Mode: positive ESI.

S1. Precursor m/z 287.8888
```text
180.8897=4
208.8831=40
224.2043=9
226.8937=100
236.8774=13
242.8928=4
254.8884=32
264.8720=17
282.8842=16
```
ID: Reads as inorganic or metal-containing ion. Estimated probability 0.80. Eluted at 8.2 min.

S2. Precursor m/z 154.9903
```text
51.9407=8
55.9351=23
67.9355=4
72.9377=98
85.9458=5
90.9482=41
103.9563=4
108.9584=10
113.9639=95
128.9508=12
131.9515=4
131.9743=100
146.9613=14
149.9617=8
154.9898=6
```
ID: Reads as inorganic or metal-containing ion. Estimated probability 0.80. Eluted at 8.4 min.

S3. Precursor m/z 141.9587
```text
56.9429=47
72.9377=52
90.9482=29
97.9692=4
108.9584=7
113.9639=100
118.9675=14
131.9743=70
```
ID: Reads as inorganic or metal-containing ion. Estimated probability 0.80. Eluted at 8.4 min.

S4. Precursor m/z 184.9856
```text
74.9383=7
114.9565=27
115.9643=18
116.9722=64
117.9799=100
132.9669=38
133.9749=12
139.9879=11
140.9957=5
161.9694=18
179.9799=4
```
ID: Reads as inorganic or metal-containing ion. Estimated probability 0.80. Eluted at 8.3 min.

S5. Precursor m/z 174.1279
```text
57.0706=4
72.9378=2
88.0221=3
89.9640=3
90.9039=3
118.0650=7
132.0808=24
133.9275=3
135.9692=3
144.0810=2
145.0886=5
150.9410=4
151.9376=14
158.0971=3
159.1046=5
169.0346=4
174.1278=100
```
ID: [M+H]+ of C12H15N, probably 2,2,4-Trimethyl-1,2-dihydroquinoline, CC1=CC(C)(C)Nc2ccccc21. Estimated probability 0.80. Eluted at 8.4 min.
Peak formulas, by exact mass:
- 174.1278: precursor
- 159.1046: C11H13N+•
- 158.0971: C11H12N+ (loss of CH4)
- 145.0886: C10H11N+•
- 144.0810: C10H10N+ (loss of C2H6)
- 132.0808: C9H10N+ (loss of C3H6)
- 118.0650: C8H8N+ (loss of C4H8)
- 57.0706: C4H9+ (loss of C8H7N)
Candidates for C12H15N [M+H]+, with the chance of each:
- 0.80 2,2,4-Trimethyl-1,2-dihydroquinoline, CC1=CC(C)(C)Nc2ccccc21
- 0.20 none of these

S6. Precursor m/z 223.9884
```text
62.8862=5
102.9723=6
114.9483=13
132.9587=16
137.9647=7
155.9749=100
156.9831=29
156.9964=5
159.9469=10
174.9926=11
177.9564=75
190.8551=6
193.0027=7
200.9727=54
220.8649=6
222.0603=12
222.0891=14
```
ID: Reads as inorganic or metal-containing ion. Estimated probability 0.80. Eluted at 8.4 min.

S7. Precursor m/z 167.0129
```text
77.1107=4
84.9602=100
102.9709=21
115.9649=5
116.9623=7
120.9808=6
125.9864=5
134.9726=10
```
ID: Reads as inorganic or metal-containing ion. Estimated probability 0.80. Eluted at 8.5 min.

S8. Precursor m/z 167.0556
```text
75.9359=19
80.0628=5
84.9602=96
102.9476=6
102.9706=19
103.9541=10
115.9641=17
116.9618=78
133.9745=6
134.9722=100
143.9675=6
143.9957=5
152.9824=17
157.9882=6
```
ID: Reads as inorganic or metal-containing ion. A better scan would help confirm this. Estimated probability 0.78. Eluted at 8.4 min.

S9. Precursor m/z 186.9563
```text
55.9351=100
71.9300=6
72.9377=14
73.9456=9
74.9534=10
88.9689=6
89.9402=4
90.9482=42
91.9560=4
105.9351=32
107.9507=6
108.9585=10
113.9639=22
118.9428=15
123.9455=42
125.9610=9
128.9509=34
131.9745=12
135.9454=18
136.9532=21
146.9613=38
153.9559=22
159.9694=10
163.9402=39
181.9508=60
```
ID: Reads as inorganic or metal-containing ion. Estimated probability 0.80. Eluted at 8.5 min.

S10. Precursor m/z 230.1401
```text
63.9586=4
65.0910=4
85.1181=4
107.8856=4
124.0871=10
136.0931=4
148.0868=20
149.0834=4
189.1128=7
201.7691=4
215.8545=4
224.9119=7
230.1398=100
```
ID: The ion is C12H16N5+. A better scan would help confirm this. Eluted at 8.3 min.

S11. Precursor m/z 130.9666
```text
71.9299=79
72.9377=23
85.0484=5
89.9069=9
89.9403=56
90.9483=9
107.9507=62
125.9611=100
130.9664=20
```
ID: Reads as inorganic or metal-containing ion. Estimated probability 0.80. Eluted at 8.4 min.

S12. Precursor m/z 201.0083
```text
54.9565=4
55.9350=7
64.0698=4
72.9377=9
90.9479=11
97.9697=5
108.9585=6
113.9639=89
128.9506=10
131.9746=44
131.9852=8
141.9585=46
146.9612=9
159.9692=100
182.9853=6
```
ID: Reads as inorganic or metal-containing ion. Estimated probability 0.80. Eluted at 8.4 min.

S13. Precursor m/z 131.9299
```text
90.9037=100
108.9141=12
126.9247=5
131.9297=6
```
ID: Reads as inorganic or metal-containing ion. Estimated probability 0.80. Eluted at 8.3 min.

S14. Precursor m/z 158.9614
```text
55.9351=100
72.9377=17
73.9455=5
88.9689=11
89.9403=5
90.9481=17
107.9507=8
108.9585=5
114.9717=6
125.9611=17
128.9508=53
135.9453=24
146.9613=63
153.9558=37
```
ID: Reads as inorganic or metal-containing ion. Estimated probability 0.80. Eluted at 8.5 min.

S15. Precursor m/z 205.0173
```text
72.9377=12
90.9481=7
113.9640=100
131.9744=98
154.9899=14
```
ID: Reads as inorganic or metal-containing ion. Estimated probability 0.80. Eluted at 8.2 min.

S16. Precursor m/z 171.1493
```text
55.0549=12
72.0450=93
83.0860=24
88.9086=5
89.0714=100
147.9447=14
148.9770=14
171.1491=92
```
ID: Ion C9H19N2O+, likely [M+H]+ of C9H18N2O; structure open. Estimated probability 0.89. Eluted at 8.3 min.
Peak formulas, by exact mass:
- 171.1491: precursor
- 89.0714: C3H9N2O+ (loss of C6H10)
- 83.0860: C6H11+ (loss of C3H8N2O)
- 72.0450: C3H6NO+ (loss of C6H13N)
- 55.0549: C4H7+ (loss of C5H12N2O)
Candidates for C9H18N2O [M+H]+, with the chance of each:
- 0.28 3-Cyclohexyl-1,1-dimethylurea, CN(C)C(=O)NC1CCCCC1
- 0.72 none of these

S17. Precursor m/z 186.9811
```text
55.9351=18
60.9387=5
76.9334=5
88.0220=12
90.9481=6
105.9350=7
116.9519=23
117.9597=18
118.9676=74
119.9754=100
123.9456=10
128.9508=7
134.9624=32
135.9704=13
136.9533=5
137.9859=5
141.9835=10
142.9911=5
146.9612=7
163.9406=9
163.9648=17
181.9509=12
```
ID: Reads as inorganic or metal-containing ion. Estimated probability 0.80. Eluted at 8.2 min.

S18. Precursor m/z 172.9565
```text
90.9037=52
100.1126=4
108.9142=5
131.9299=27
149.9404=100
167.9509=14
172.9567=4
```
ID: Reads as inorganic or metal-containing ion. Estimated probability 0.80. Eluted at 8.2 min.

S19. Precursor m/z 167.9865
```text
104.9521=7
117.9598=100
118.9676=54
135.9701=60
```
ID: Reads as inorganic or metal-containing ion. Estimated probability 0.80. Eluted at 8.2 min.

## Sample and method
Mass spectrometer: Q Exactive HF
Preparation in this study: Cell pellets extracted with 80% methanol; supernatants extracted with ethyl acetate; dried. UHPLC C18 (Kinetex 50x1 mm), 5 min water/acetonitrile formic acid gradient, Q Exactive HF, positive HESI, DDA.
Run details: run type: pooled QC; method: C18 LC-MS positive mode, Q Exactive HF, DDA
Title: Botrytis-Bacillus - Interaction
